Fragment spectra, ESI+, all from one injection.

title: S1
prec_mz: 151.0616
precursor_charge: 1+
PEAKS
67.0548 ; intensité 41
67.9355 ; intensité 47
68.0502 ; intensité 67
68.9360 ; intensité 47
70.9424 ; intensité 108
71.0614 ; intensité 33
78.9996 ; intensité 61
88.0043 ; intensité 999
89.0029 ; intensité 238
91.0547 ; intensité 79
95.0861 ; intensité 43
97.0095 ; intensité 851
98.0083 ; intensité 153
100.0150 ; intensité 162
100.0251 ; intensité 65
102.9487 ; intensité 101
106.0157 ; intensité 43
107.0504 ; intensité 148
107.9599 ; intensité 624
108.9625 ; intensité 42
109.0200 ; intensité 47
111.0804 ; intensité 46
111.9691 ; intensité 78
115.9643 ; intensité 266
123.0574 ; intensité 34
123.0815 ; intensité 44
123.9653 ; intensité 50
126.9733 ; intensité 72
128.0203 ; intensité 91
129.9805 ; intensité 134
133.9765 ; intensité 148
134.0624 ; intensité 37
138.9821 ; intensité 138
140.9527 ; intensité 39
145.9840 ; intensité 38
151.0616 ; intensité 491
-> Ion formula probably C6H7N4O+. This spectrum alone may not be enough to confirm it. Some main peaks are unassigned, so the spectrum may be mixed. RT = 3.4 min

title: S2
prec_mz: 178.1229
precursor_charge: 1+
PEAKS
58.0656 ; intensité 236 (C3H8N+)
88.0224 ; intensité 63
91.0542 ; intensité 156 (C7H7+ loss of C4H9NO)
116.9732 ; intensité 31
119.0493 ; intensité 617 (C8H7O+ loss of C3H9N)
120.0542 ; intensité 61
155.9749 ; intensité 102
178.1228 ; intensité 999 (C11H16NO+ precursor)
-> Composition C11H16NO+; not identified further. This scan alone may not settle the call. RT = 3.5 min.
Ranked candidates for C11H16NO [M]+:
(3-formylphenyl)methyl-trimethylazanium, C[N+](C)(C)Cc1cccc(C=O)c1, p=0.07
(2-formylphenyl)methyl-trimethylazanium, C[N+](C)(C)Cc1ccccc1C=O, p=0.04
not listed, p=0.89

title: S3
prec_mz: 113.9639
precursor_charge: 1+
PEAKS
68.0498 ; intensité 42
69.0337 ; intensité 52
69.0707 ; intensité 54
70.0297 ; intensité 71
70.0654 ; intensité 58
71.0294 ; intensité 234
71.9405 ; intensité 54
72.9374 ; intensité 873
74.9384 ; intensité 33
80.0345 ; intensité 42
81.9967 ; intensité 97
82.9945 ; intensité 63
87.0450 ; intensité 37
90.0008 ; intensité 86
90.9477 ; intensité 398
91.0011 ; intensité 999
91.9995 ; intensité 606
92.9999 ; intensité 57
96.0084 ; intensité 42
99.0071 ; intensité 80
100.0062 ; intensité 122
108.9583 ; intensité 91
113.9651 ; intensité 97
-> Unassigned. RT = 3.5 min

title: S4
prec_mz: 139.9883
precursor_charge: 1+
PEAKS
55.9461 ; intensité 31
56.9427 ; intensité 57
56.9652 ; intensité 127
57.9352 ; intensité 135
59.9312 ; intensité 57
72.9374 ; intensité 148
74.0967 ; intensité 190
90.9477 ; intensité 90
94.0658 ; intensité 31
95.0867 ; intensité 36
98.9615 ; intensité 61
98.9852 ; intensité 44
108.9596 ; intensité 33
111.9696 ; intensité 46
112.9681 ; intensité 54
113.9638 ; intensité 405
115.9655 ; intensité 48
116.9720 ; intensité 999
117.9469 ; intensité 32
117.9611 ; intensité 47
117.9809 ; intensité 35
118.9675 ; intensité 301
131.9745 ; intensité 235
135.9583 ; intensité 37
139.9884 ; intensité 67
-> Reads as inorganic or metal-containing ion. RT = 3.5 min

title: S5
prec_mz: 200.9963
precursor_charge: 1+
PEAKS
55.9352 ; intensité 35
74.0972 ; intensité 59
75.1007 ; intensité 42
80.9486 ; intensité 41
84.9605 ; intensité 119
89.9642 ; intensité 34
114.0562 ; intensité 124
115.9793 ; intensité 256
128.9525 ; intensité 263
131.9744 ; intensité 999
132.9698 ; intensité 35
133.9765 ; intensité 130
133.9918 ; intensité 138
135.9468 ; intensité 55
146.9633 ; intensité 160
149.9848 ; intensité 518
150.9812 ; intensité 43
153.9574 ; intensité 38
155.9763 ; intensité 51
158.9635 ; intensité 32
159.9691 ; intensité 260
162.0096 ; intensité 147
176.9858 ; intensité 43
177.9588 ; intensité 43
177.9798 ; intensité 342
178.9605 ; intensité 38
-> Reads as inorganic or metal-containing ion. RT = 3.5 min

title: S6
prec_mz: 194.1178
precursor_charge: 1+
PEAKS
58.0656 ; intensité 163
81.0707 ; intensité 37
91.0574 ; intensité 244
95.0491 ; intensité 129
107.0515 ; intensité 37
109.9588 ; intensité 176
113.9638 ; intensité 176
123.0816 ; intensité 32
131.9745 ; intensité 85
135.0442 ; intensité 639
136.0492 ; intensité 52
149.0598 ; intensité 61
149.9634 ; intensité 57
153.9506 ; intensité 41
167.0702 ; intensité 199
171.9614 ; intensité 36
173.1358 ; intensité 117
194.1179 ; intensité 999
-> C11H16NO2+; most likely C11H15NO2 as [M+H]+. No structure assigned. RT = 3.5 min

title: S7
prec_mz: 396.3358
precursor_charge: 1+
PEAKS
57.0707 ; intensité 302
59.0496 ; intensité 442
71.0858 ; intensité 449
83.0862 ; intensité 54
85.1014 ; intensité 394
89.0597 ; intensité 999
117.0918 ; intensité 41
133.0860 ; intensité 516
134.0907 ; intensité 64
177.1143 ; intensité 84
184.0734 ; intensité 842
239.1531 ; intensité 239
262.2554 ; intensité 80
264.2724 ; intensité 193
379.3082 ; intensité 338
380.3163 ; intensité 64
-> Mass differences fit NH3 to 379.3082. Low-mass fragments fit 89.0597 C4H9O2+, 85.1014 C6H13+, 83.0862 C6H11+, 71.0858 C5H11+, 59.0496 C3H7O+, 57.0707 C4H9+. Commonly read as 89.0597 (polyethylene glycol unit), though other structures fit. RT = 3.6 min

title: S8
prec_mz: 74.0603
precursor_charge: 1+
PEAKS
55.0549 ; intensité 13
56.0499 ; intensité 425 (C3H6N+ loss of H2O)
57.0339 ; intensité 244 (C3H5O+ loss of NH3)
58.0294 ; intensité 23 (C2H4NO+ loss of CH4)
58.9987 ; intensité 19
59.5215 ; intensité 164
60.0222 ; intensité 25
60.5204 ; intensité 42
66.2028 ; intensité 16
68.5271 ; intensité 56
71.0294 ; intensité 117
71.5303 ; intensité 25
72.0283 ; intensité 23
74.0602 ; intensité 999 (C3H8NO+ precursor)
-> C3H8NO+; most likely C3H7NO as [M+H]+. No structure assigned. RT = 3.6 min.
Ranked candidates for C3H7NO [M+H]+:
Aminoacetone, CC(=O)CN, p=0.38
Propanamide, CCC(N)=O, p=0.04
3-Aminopropanal, NCCC=O, p=0.03
not listed, p=0.55

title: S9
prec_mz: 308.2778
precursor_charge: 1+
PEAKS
57.0709 ; intensité 491 (C4H9+)
59.0501 ; intensité 88 (C3H7O+)
60.0455 ; intensité 51
71.0825 ; intensité 98
71.0866 ; intensité 627 (C5H11+)
83.0869 ; intensité 52 (C6H11+)
85.1023 ; intensité 580 (C6H13+)
86.1056 ; intensité 57
88.0642 ; intensité 47
89.0549 ; intensité 101
89.0609 ; intensité 801
121.0299 ; intensité 84
133.0880 ; intensité 241
151.0989 ; intensité 999
167.0361 ; intensité 72
197.0467 ; intensité 77
268.9161 ; intensité 50
274.0957 ; intensité 193
291.2583 ; intensité 322
-> C16H38NO4+; most likely C16H34O4 as [M+NH4]+. No structure assigned. Class: Organooxygen compounds. RT = 3.6 min.
Ranked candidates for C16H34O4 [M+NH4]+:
2-[2-(2-decoxyethoxy)ethoxy]ethanol, CCCCCCCCCCOCCOCCOCCO, p=0.49
2-[2-[2-(8-methylnonoxy)ethoxy]ethoxy]ethanol, CC(C)CCCCCCCOCCOCCOCCO, p=0.14
2-[2-[2-(3-methylnonoxy)ethoxy]ethoxy]ethanol, CCCCCCC(C)CCOCCOCCOCCO, p=0.06
2-[2-[2-(7-methylnonoxy)ethoxy]ethoxy]ethanol, CCC(C)CCCCCCOCCOCCOCCO, p=0.04
not listed, p=0.27

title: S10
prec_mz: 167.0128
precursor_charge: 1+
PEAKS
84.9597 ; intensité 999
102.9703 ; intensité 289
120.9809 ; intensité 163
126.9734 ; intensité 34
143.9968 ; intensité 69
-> Reads as inorganic or metal-containing ion. RT = 3.6 min

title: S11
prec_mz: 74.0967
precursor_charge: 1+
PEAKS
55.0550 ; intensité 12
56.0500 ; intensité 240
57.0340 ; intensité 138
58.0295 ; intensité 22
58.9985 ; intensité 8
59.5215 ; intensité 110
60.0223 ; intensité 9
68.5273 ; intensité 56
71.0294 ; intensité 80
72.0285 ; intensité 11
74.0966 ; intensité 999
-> Ion formula probably C4H12N+. May be an in-source fragment. RT = 3.6 min

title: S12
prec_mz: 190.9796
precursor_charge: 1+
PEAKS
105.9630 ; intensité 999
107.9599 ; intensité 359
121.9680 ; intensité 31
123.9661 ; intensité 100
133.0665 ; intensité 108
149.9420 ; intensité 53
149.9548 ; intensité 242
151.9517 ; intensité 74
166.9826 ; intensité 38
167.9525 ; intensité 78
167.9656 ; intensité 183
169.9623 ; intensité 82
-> Reads as inorganic or metal-containing ion. RT = 3.6 min

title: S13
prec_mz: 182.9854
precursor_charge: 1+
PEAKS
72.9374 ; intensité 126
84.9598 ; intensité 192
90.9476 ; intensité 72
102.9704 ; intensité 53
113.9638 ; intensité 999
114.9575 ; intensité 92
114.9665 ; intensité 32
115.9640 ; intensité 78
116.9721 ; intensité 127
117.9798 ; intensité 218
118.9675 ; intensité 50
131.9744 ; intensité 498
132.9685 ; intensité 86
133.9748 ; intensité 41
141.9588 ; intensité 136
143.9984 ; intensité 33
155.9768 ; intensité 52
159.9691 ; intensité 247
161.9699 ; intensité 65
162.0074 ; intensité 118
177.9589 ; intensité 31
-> Reads as inorganic or metal-containing ion. RT = 3.6 min

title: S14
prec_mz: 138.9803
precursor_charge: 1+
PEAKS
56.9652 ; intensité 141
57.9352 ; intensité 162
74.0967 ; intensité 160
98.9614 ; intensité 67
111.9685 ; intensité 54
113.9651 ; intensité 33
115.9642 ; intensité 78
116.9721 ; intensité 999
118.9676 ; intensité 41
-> Reads as inorganic or metal-containing ion. RT = 3.6 min

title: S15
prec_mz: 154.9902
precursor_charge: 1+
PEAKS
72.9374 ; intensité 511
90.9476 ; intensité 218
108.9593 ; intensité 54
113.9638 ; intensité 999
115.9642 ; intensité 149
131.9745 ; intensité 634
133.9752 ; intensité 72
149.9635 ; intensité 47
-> Reads as inorganic or metal-containing ion. RT = 3.7 min

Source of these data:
Mass spectrometer: Q-Exactive
Run type: blank
Method: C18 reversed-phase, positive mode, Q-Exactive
Title: Mouse Blood Metabolites
MassIVE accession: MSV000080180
